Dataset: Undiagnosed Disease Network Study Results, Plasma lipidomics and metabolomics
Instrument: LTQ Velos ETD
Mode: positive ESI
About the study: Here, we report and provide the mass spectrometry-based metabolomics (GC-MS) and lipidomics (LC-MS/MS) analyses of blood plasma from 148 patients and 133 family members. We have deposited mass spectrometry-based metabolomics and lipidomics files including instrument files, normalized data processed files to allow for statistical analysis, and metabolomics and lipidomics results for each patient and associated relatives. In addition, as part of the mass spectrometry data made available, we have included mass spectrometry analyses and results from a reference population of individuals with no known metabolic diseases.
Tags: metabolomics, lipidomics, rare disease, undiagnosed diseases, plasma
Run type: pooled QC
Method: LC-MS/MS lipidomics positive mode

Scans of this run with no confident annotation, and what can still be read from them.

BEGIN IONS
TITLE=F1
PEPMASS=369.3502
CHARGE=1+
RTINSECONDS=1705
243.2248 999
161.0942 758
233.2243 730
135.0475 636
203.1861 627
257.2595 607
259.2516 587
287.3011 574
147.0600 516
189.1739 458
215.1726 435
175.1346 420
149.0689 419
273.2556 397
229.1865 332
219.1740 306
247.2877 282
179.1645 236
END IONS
Ion formula probably C27H45+. A better scan would help confirm this. Much of the strong signal is not assigned to this ion.

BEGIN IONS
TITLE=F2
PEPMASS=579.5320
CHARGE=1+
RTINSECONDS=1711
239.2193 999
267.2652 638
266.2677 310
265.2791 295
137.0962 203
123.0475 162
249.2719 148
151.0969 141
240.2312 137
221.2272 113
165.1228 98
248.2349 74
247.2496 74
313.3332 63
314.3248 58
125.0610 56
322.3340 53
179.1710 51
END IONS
Ion formula C37H71O4+; adduct and structure open. A better scan would help confirm this.

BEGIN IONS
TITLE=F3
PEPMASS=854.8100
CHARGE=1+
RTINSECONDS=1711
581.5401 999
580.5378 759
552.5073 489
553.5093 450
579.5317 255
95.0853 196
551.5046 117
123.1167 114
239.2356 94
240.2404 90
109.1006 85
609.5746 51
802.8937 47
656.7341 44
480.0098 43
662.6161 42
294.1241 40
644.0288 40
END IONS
Small ions: 123.1167 C9H15+, 109.1006 C8H13+, 95.0853 C7H11+.

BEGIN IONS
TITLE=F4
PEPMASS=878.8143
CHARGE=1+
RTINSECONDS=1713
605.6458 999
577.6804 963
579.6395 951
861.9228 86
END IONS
Ion formula probably C55H108NO6+.

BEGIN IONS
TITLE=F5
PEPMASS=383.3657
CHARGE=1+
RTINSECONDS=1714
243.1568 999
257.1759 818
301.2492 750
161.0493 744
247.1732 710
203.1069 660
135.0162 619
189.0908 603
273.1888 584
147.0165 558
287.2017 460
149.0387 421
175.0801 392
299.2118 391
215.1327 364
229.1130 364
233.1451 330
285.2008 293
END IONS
Ion formula C28H47+; adduct and structure open. A better scan would help confirm this. Much of the strong signal is not assigned to this ion.

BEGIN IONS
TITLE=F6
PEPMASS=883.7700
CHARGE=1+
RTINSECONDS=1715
627.5911 999 C39H79O5+
599.5985 908 C38H79O4+
601.5885 788 C39H78NaO2+
605.6109 133
579.6149 110
577.5879 106
600.6172 57
628.5565 48
602.5834 32
580.6313 21
END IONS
C55H104NaO6+; most likely C55H104O6 as [M+Na]+. No structure assigned. Class: Glycerolipids. A better scan would help confirm this.

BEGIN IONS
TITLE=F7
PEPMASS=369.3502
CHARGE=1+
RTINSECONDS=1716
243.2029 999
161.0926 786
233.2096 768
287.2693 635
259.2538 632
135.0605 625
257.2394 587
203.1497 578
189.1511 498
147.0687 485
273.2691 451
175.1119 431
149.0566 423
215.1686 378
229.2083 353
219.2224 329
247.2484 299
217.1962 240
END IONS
Ion formula C27H45+; adduct and structure open. A better scan would help confirm this. Much of the strong signal is not assigned to this ion.

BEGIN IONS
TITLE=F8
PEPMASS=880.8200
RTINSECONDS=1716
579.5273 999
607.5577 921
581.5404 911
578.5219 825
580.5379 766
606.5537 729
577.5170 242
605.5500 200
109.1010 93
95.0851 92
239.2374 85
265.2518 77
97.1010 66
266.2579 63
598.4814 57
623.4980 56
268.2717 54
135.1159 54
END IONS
Ion formula C55H108NO6+; adduct and structure open. The selected precursor is its M+2 isotope peak.

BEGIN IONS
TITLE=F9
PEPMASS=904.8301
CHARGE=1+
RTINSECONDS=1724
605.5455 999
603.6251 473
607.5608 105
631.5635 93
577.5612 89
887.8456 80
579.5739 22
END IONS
Ion formula C57H110NO6+; adduct and structure open.

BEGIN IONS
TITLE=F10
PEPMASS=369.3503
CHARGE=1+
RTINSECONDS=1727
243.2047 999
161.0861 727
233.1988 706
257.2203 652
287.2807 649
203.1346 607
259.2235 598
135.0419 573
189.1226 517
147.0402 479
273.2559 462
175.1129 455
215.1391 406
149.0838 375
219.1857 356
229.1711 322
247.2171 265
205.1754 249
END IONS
Ion formula probably C27H45+. A better scan would help confirm this. Much of the strong signal is not assigned to this ion.

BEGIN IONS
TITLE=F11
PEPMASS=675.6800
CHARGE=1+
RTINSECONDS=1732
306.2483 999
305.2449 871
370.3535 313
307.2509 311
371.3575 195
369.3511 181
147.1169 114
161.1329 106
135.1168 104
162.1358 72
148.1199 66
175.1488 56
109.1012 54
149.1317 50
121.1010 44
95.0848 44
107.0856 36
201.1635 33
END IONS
Small ions: 161.1329 C12H17+, 147.1169 C11H15+, 135.1168 C10H15+, 109.1012 C8H13+.

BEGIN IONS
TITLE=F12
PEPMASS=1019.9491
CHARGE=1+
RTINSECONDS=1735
1019.9503 999 precursor
737.6956 108 C54H89+
369.3514 91 C27H45+
689.6224 70 C48H81O2+
95.0852 60 C7H11+
109.1010 50 C8H13+
149.1324 47 C11H17+
697.6645 46 C51H85+
135.1169 40 C10H15+
121.1009 35 C9H13+
738.6998 34
757.6850 34 C53H89O2+
247.2420 33 C18H31+
163.1482 33 C12H19+
147.1168 32 C11H15+
161.1323 32 C12H17+
367.3350 31 C27H43+
649.5911 31 C45H77O2+
END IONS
C72H123O2+; most likely C72H122O2 as [M+H]+. No structure assigned. A better scan would help confirm this.
Candidates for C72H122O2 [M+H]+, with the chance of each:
CC(C)CCCC(C)C1CCC2C3CC=C4CC(CCCCCCCCC=CCCCCCCCC(=O)OC5CCC6(C)C(=CCC7C6CCC6(C)C(C(C)CCCC(C)C)CCC76)C5)CCC4(C)C3CCC12C, p=25%
other, p=75%

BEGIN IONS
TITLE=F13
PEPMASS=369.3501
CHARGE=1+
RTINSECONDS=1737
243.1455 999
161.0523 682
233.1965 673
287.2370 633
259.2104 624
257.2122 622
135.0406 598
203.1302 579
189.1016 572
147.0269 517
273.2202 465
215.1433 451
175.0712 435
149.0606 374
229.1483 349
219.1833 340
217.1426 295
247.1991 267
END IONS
Ion formula C27H45+; adduct and structure open. A better scan would help confirm this. Much of the strong signal is not assigned to this ion.

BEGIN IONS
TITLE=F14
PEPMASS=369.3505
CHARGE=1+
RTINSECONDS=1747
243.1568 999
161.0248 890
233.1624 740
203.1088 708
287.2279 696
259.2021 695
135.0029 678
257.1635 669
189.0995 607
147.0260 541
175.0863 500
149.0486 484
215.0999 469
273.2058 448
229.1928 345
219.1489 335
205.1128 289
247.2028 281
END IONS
Ion formula C27H45+; adduct and structure open. A better scan would help confirm this. Much of the strong signal is not assigned to this ion.

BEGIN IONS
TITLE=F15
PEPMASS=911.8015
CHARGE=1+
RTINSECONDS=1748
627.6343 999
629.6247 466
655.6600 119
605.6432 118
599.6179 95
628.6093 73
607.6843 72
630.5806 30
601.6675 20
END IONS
Ion formula C57H108NaO6+; adduct and structure open. A better scan would help confirm this.

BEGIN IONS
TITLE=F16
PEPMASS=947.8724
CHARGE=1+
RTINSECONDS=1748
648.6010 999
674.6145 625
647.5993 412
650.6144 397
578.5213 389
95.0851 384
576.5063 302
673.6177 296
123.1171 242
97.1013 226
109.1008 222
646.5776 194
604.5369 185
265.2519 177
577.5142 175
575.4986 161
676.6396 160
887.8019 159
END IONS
Ion formula probably C59H115N2O6+. Another ion of the same compound would help confirm this.

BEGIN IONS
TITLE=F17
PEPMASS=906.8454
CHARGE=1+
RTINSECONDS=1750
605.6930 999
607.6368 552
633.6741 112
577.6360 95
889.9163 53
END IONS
Ion formula probably C57H112NO6+.

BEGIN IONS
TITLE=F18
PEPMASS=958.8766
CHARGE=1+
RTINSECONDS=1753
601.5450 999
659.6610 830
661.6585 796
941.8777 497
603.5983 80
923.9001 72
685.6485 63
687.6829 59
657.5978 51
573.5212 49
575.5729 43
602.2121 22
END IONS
Ion formula probably C61H116NO6+.

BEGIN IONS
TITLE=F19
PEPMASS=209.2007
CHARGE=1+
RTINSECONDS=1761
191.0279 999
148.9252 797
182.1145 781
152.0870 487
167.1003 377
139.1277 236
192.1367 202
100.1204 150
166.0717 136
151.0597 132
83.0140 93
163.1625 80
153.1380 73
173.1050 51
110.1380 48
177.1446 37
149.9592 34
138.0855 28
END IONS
Ion formula C13H25N2+; adduct and structure open. A better scan would help confirm this. Much of the strong signal is not assigned to this ion.

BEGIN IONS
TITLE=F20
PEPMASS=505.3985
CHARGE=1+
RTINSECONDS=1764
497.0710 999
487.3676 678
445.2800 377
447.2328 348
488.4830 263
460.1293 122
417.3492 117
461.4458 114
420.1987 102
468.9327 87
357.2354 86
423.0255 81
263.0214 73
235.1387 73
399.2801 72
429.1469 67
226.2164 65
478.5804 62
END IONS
Ion formula probably C30H53N2O4+. A better scan would help confirm this. Much of the strong signal is not assigned to this ion.

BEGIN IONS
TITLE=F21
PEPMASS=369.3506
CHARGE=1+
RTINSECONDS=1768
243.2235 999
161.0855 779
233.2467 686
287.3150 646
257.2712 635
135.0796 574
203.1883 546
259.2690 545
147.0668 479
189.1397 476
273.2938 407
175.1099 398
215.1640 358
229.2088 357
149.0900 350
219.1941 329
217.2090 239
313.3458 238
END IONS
Ion formula probably C27H45+. A better scan would help confirm this. Much of the strong signal is not assigned to this ion.

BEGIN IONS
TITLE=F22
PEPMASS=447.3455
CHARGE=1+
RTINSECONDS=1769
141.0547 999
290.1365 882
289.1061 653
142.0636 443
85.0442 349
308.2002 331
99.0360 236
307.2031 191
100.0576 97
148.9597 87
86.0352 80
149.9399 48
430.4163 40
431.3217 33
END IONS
Ion formula probably C28H47O4+. Much of the strong signal is not assigned to this ion.

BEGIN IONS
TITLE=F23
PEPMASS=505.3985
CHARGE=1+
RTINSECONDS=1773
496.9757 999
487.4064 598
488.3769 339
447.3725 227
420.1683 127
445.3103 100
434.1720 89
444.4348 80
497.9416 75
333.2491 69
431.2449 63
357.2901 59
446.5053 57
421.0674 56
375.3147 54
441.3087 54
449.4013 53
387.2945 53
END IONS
Ion formula probably C30H53N2O4+. A better scan would help confirm this. Much of the strong signal is not assigned to this ion.

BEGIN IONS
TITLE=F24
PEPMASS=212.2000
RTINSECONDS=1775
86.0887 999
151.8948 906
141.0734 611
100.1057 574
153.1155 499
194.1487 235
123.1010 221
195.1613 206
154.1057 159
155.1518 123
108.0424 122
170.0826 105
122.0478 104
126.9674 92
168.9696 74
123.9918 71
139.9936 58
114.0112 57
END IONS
Ion formula probably C13H26NO+. Much of the strong signal is not assigned to this ion.

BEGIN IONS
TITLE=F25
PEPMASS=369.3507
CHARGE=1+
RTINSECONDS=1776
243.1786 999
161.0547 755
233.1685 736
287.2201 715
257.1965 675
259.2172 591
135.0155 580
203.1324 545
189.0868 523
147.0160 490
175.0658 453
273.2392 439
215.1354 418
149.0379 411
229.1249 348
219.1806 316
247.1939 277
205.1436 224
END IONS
Ion formula C27H45+; adduct and structure open. A better scan would help confirm this. Much of the strong signal is not assigned to this ion.
